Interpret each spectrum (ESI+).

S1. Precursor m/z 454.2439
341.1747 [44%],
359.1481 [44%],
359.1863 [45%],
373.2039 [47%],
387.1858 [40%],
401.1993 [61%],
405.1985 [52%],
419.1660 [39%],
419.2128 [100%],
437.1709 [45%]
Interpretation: No confident match or formula. RT = 463 s

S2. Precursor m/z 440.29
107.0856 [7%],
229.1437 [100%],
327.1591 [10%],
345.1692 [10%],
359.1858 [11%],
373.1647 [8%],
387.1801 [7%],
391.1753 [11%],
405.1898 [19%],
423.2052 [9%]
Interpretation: By mass alone: 107.0856 C8H11+. RT = 468 s

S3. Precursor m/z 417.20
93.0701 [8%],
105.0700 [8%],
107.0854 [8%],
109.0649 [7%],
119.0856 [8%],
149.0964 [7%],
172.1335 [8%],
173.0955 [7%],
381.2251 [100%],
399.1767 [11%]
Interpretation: By mass alone: 172.1335 C9H18NO2+, 149.0964 C10H13O+, 119.0856 C9H11+, 109.0649 C7H9O+, 107.0854 C8H11+, 105.0700 C8H9+, 93.0701 C7H9+. RT = 468 s

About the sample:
Source given for the study: environmental samples
MS platform: Q Exactive
Extract: solid-phase extraction (PPL)
Setting: coral reef, Moorea
Material: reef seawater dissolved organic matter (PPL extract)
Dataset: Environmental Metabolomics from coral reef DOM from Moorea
